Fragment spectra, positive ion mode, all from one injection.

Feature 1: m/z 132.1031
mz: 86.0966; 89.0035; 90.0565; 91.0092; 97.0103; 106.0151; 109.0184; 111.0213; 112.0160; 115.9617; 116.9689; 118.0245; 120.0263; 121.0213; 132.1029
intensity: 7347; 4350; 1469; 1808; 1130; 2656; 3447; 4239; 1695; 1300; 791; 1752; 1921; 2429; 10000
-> Tentatively Leucine, CC(C)CC(N)C(=O)O or a related isomer (C6H13NO2, [M+H]+). Elutes at 10.8 min.

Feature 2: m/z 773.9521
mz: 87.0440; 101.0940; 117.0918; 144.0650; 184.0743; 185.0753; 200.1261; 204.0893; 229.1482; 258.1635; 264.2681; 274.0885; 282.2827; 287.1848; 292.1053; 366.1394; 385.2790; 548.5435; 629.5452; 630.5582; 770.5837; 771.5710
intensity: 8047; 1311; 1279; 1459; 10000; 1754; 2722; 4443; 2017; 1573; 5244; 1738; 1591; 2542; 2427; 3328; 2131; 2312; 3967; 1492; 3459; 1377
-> Low-mass fragments fit 144.0650 C6H10NO3+, 117.0918 C6H13O2+, 87.0440 C4H7O2+. No confident formula. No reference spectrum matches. Elutes at 10.5 min.

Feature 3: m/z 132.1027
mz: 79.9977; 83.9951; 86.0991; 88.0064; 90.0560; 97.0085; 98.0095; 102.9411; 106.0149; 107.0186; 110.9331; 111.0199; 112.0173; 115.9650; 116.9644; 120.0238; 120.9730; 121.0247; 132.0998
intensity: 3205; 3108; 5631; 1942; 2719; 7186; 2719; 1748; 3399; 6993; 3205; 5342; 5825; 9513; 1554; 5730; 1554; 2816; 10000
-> Neutral losses: C3H6 to 90.0560. Low-mass fragments fit 90.0560 C3H8NO2+. No confident formula. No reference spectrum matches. Elutes at 10.9 min.

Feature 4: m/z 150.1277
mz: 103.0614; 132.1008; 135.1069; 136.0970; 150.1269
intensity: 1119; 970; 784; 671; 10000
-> Ion formula probably C10H16N+. Elutes at 10.9 min.

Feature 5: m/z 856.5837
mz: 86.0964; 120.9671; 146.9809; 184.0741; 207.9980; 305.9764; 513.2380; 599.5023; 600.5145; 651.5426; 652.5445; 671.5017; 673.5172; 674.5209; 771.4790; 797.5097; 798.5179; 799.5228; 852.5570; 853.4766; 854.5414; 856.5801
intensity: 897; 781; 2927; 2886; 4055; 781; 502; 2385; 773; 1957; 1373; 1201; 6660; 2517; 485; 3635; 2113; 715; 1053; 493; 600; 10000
annotation: C5H12N+; -; -; -; C3H8NNaO6P+; C10H6NNaO7P+; C27H39NaO6P+; -; -; -; -; -; -; -; -; C45H75NaO8P+ (loss of C3H9N); C45H76NaO8P+•; -; -; -; -; C48H84NNaO8P+ (precursor)
-> A weak lead: PC 40:6, C48H84NO8P, [M+Na]+. Elutes at 10.6 min.

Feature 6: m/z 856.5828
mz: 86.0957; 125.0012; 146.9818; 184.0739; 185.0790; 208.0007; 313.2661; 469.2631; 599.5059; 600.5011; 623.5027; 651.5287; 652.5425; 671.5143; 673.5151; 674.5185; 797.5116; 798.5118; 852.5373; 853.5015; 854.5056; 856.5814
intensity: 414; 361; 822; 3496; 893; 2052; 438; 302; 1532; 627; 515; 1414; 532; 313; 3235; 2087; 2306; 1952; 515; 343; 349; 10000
annotation: C5H12N+; -; C2H5NaO4P+; -; -; -; -; -; C39H67O4+; C38H66NO4+; -; -; -; -; -; -; C45H75NaO8P+ (loss of C3H9N); -; -; -; -; C48H84NNaO8P+ (precursor)
-> Ion formula probably C48H84NNaO8P+. Class: Glycerophospholipids. Elutes at 10.8 min.

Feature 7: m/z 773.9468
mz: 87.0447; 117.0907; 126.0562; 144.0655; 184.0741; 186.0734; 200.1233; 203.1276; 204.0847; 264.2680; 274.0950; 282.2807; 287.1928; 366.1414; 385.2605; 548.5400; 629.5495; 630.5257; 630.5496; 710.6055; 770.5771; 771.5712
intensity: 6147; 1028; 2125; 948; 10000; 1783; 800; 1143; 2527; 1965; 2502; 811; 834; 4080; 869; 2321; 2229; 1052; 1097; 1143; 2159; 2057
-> Low-mass fragments fit 144.0655 C6H10NO3+, 87.0447 C4H7O2+. No confident formula. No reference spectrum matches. Elutes at 10.5 min.

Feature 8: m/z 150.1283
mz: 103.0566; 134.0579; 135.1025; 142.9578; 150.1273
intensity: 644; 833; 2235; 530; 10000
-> Ion formula probably C10H16N+. Elutes at 10.9 min.

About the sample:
Source: Mus musculus
Instrument: maXis
Preparation in this study: Tissue and biofluid extracts analysed by LC-MS/MS on a Bruker maXis qTOF; dilution series and pooled mixes included as quality controls.
This injection: material: brain; treatment: saline, no Streptococcus
Study: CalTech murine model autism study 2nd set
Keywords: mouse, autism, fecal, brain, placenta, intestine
